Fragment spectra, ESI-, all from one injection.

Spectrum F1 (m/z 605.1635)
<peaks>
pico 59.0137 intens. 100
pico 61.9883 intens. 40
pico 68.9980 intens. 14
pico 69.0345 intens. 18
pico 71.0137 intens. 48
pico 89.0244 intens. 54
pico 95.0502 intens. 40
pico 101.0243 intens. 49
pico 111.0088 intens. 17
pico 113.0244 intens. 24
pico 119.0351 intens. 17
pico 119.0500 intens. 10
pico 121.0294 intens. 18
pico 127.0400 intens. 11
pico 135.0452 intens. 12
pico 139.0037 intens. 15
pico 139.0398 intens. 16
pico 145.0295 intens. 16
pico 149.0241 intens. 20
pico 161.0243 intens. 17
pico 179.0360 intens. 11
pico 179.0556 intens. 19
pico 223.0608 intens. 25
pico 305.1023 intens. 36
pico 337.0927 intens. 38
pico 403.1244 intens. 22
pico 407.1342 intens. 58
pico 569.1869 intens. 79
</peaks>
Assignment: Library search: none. No confident formula. Neutral losses: HCl to 569.1869. Small ions: 127.0400 C6H7O3-, 121.0294 C7H5O2-, 119.0351 C4H7O4-, 113.0244 C5H5O3-, 111.0088 C5H3O3-, 101.0243 C4H5O3-, 95.0502 C6H7O-, 89.0244 C3H5O3-, 71.0137 C3H3O2-, 69.0345 C4H5O-, 59.0137 C2H3O2-. Energy setting: 27.5.

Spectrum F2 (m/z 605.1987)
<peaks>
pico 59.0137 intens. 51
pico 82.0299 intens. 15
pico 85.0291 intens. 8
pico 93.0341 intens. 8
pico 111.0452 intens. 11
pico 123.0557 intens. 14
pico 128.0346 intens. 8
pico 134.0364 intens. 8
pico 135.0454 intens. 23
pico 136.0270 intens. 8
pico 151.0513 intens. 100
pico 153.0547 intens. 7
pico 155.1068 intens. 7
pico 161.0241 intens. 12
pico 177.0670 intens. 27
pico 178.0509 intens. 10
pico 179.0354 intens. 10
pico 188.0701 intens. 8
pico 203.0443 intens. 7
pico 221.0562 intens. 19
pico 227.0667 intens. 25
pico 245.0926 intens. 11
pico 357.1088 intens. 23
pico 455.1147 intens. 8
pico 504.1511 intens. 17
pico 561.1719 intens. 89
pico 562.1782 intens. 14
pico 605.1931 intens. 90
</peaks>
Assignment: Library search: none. No confident formula. Small ions: 151.0513 C7H7N2O2-, 111.0452 C6H7O2-, 82.0299 C4H4NO-, 59.0137 C2H3O2-. Energy setting: 27.5.

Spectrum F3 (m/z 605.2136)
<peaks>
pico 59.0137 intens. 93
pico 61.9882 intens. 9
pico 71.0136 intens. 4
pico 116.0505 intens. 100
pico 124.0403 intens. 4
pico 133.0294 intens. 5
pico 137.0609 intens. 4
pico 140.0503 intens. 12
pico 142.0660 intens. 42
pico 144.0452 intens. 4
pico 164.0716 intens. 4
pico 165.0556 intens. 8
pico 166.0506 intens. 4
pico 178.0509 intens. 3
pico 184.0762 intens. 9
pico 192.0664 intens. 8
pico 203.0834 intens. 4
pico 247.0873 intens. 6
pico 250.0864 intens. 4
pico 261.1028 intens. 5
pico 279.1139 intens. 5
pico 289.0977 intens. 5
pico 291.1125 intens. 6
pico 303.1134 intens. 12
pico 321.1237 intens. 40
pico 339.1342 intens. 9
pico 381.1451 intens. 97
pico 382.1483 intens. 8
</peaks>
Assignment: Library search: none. No confident formula. Small ions: 116.0505 C8H6N-, 59.0137 C2H3O2-. Energy setting: 27.5.

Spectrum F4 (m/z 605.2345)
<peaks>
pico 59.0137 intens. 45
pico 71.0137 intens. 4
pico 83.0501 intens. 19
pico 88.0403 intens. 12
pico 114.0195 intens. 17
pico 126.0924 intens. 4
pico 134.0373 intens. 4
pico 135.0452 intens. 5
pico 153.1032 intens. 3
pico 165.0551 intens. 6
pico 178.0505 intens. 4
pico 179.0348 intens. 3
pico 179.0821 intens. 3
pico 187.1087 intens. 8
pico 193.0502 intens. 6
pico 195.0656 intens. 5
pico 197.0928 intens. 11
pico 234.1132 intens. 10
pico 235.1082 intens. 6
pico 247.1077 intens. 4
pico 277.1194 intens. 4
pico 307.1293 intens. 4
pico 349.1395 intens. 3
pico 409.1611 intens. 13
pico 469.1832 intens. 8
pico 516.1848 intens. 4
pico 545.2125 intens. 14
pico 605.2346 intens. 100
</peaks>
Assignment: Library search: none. No confident formula. Small ions: 126.0924 C7H12NO-, 114.0195 C4H4NO3-, 88.0403 C3H6NO2-, 83.0501 C5H7O-, 71.0137 C3H3O2-, 59.0137 C2H3O2-. Energy setting: 27.5.

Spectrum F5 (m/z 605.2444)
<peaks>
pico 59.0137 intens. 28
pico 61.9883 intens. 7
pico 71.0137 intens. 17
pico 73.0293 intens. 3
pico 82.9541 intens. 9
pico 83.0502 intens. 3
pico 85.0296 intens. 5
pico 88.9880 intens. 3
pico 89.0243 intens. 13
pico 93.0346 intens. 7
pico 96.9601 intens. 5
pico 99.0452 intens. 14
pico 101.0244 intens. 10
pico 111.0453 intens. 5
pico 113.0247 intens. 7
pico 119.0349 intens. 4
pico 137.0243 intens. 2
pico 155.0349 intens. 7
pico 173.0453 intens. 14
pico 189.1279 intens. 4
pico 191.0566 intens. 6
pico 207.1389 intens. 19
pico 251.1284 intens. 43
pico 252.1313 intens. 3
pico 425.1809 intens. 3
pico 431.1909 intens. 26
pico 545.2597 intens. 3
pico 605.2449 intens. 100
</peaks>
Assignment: Ion formula C27H41O15-; adduct and structure open. Energy setting: 27.5.
Assigned peaks: m/z 59.0137 C2H3O2-; m/z 71.0137 C3H3O2-; m/z 73.0293 C3H5O2-; m/z 83.0502 C5H7O-; m/z 85.0296 C4H5O2-; m/z 88.9880 C2HO4-; m/z 89.0243 C3H5O3-; m/z 93.0346 C6H5O-; m/z 99.0452 C5H7O2-; m/z 101.0244 C4H5O3-; m/z 111.0453 C6H7O2-; m/z 113.0247 C5H5O3-; m/z 119.0349 C4H7O4-; m/z 137.0243 C7H5O3-; m/z 155.0349 C7H7O4-; m/z 173.0453 C7H9O5-; m/z 191.0566 C7H11O6-; m/z 207.1389 C13H19O2-; m/z 605.2449 C27H41O15- precursor

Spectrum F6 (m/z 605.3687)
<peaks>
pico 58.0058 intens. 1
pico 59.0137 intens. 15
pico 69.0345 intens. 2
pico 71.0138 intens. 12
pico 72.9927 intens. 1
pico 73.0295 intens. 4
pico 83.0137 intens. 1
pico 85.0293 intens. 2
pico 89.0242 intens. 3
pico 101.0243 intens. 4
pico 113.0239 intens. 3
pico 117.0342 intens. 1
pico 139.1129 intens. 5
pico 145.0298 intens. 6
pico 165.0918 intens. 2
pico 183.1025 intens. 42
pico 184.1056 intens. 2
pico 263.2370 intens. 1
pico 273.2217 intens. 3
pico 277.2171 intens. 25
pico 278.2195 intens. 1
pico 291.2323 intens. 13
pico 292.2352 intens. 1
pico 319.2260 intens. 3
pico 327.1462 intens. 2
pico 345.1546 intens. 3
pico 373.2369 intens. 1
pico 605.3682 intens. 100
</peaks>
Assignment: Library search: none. No confident formula. Small ions: 139.1129 C9H15O-, 101.0243 C4H5O3-, 89.0242 C3H5O3-, 73.0295 C3H5O2-, 71.0138 C3H3O2-, 59.0137 C2H3O2-. Energy setting: 27.5.

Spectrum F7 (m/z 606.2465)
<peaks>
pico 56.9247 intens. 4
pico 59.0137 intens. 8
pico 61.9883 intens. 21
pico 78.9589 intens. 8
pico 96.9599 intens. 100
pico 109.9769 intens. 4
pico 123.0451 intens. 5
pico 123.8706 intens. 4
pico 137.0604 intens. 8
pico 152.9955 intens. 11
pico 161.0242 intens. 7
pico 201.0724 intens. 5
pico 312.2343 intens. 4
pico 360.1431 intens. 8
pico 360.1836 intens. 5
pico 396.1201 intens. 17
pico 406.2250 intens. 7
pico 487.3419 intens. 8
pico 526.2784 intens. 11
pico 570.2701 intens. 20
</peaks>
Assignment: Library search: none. No confident formula. Neutral losses: HCl to 570.2701. Small ions: 59.0137 C2H3O2-. Energy setting: 27.5.

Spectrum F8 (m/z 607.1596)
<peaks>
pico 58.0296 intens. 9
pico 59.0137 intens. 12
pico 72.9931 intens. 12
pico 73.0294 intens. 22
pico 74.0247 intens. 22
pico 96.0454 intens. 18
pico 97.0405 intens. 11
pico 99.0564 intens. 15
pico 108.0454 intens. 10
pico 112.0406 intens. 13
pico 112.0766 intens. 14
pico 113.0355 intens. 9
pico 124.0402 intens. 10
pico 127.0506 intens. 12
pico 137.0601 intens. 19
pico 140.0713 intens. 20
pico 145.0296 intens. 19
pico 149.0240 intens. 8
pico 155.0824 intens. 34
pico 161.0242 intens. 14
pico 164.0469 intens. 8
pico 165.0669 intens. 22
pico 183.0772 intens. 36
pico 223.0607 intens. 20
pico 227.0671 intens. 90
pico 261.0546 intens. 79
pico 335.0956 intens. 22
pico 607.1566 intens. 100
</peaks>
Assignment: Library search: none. No confident formula. Small ions: 165.0669 C8H9N2O2-, 113.0355 C4H5N2O2-, 112.0766 C6H10NO-, 112.0406 C5H6NO2-, 108.0454 C6H6NO-, 99.0564 C4H7N2O-, 97.0405 C4H5N2O-, 96.0454 C5H6NO-, 74.0247 C2H4NO2-, 73.0294 C3H5O2-, 72.9931 C2HO3-, 59.0137 C2H3O2-, 58.0296 C2H4NO-. Energy setting: 27.5.

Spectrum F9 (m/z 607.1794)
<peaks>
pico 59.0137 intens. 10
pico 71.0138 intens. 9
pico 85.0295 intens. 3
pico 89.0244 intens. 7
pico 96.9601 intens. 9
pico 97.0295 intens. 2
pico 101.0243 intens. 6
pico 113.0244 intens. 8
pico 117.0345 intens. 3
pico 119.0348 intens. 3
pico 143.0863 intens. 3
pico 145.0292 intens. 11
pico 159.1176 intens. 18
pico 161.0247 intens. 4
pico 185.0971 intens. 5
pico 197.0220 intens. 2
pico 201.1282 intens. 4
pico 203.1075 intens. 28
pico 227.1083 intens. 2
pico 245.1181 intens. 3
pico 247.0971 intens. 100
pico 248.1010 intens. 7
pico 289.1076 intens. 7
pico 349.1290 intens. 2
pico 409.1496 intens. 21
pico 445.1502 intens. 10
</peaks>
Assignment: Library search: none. No confident formula. Small ions: 113.0244 C5H5O3-, 101.0243 C4H5O3-, 89.0244 C3H5O3-, 71.0138 C3H3O2-, 59.0137 C2H3O2-. Energy setting: 27.5.

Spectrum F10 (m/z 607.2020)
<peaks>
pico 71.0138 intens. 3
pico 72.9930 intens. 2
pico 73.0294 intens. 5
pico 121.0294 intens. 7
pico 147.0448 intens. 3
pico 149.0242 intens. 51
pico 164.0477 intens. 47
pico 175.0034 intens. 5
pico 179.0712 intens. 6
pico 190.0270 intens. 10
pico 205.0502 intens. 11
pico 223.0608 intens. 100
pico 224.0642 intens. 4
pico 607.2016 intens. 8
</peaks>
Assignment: Ion formula probably C29H35O14-. Energy setting: 27.5.
Assigned peaks: m/z 73.0294 C3H5O2-; m/z 121.0294 C7H5O2-; m/z 149.0242 C8H5O3-; m/z 164.0477 C9H8O3-•; m/z 179.0712 C10H11O3-; m/z 190.0270 C10H6O4-•; m/z 205.0502 C11H9O4-; m/z 223.0608 C11H11O5-; m/z 607.2016 C29H35O14- precursor

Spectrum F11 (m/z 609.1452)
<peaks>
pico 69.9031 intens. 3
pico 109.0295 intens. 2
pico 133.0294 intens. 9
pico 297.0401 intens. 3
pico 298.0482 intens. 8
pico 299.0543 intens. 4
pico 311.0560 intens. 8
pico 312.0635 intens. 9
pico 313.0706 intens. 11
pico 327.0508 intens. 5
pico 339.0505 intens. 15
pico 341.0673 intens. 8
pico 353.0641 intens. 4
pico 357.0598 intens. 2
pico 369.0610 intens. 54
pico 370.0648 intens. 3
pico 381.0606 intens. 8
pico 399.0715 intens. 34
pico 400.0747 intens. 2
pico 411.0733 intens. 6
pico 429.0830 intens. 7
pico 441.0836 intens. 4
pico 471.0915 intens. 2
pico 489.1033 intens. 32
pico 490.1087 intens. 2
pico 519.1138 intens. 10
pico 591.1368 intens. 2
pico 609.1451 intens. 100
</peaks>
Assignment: Ion formula C27H29O16-; adduct and structure open. Energy setting: 27.5.

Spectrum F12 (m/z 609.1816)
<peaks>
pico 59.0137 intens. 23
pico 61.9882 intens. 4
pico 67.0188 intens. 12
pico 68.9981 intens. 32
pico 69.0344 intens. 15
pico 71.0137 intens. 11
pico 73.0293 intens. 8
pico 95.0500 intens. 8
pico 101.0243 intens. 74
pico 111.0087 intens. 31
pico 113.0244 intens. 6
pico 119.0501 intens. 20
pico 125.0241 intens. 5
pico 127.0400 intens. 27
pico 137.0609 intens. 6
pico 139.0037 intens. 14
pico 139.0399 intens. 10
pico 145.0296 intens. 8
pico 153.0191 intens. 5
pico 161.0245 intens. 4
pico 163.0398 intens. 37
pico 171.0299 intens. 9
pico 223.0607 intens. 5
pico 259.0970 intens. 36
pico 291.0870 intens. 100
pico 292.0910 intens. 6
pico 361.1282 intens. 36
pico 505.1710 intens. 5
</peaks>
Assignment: Ion C28H33O15-, likely [M-H]- of C28H34O15; structure open. Energy setting: 27.5.
Assigned peaks: m/z 59.0137 C2H3O2-; m/z 67.0188 C4H3O-; m/z 68.9981 C3HO2-; m/z 69.0344 C4H5O-; m/z 71.0137 C3H3O2-; m/z 73.0293 C3H5O2-; m/z 95.0500 C6H7O-; m/z 101.0243 C4H5O3-; m/z 111.0087 C5H3O3-; m/z 113.0244 C5H5O3-; m/z 119.0501 C8H7O-; m/z 125.0241 C6H5O3-; m/z 127.0400 C6H7O3-; m/z 137.0609 C8H9O2-; m/z 139.0399 C7H7O3-; m/z 145.0296 C9H5O2-; m/z 153.0191 C7H5O4-; m/z 161.0245 C9H5O3-; m/z 163.0398 C9H7O3-; m/z 171.0299 C7H7O5-; m/z 505.1710 C25H29O11-

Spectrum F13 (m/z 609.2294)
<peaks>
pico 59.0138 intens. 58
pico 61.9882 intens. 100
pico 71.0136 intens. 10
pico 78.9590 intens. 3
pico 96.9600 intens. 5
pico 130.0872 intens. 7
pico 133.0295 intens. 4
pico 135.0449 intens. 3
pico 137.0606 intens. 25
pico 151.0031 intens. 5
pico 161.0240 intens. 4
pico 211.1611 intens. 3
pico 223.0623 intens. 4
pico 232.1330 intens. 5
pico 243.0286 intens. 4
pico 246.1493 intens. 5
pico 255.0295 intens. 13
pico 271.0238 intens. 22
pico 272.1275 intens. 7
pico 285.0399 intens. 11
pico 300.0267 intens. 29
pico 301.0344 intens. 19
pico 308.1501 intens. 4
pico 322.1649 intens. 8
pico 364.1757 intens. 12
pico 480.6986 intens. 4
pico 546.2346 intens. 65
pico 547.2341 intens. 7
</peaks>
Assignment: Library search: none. No confident formula. Small ions: 130.0872 C6H12NO2-, 71.0136 C3H3O2-, 59.0138 C2H3O2-. Energy setting: 27.5.

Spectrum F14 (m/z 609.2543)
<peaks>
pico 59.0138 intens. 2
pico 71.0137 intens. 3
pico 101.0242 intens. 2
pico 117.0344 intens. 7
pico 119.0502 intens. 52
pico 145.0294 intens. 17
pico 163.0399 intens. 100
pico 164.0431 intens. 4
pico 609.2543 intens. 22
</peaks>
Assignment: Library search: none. No confident formula. Small ions: 119.0502 C8H7O-, 117.0344 C8H5O-. Energy setting: 27.5.

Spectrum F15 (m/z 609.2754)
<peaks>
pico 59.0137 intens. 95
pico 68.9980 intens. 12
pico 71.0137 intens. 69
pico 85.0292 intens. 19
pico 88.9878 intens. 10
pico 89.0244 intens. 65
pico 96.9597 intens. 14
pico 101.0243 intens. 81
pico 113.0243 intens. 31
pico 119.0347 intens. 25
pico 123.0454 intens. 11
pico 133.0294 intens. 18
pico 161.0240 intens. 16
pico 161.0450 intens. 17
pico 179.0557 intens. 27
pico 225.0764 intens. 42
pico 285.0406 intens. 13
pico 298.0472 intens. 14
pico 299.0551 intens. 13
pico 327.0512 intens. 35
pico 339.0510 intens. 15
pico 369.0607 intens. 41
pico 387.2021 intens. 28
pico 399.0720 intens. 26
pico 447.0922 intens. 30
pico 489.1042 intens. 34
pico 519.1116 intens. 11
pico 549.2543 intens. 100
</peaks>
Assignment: Ion C27H45O15-, likely [M+CH3COO]- of C25H42O13; structure open. Energy setting: 27.5.
Assigned peaks: m/z 59.0137 C2H3O2-; m/z 68.9980 C3HO2-; m/z 71.0137 C3H3O2-; m/z 85.0292 C4H5O2-; m/z 88.9878 C2HO4-; m/z 89.0244 C3H5O3-; m/z 101.0243 C4H5O3-; m/z 113.0243 C5H5O3-; m/z 119.0347 C4H7O4-; m/z 123.0454 C7H7O2-; m/z 133.0294 C8H5O2-; m/z 161.0240 C9H5O3-; m/z 161.0450 C6H9O5-; m/z 179.0557 C6H11O6-; m/z 225.0764 C11H13O5-; m/z 285.0406 C15H9O6-; m/z 327.0512 C17H11O7-; m/z 387.2021 C19H31O8-

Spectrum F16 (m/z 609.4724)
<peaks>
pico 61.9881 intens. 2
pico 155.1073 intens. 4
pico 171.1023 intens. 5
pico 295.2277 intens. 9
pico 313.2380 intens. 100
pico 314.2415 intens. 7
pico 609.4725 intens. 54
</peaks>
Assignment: Ion formula C36H65O7-; adduct and structure open. Energy setting: 27.5.

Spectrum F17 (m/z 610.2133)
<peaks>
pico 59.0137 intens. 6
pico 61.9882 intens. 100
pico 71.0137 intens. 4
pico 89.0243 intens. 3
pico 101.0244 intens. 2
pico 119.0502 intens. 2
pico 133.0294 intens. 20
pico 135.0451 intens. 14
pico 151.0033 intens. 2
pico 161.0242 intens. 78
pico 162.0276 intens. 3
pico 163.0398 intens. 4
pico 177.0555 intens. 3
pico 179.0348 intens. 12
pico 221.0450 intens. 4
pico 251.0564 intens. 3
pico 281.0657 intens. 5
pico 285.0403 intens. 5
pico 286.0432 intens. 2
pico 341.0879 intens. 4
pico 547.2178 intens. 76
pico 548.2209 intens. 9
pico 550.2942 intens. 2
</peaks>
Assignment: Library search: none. No confident formula. Small ions: 59.0137 C2H3O2-. Energy setting: 27.5.

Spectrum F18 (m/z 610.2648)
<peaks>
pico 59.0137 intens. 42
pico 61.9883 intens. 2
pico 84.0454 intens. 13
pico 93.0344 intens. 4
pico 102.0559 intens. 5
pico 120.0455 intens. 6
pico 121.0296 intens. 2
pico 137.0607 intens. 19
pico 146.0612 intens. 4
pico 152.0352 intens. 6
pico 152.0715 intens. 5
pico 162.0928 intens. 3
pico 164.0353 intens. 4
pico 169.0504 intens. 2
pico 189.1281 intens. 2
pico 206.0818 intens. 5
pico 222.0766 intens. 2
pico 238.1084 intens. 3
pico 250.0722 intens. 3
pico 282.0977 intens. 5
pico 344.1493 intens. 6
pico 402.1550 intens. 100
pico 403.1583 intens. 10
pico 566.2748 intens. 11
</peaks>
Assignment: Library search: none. No confident formula. Neutral losses: CO2 to 566.2748. Small ions: 102.0559 C4H8NO2-, 84.0454 C4H6NO-, 59.0137 C2H3O2-. Energy setting: 27.5.

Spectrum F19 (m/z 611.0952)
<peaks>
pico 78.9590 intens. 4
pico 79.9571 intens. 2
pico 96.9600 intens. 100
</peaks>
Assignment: Reads as inorganic or metal-containing ion. Energy setting: 27.5.

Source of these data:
Organism listed for the study: Osmanthus fragrans
Instrument: Q Exactive
Dataset: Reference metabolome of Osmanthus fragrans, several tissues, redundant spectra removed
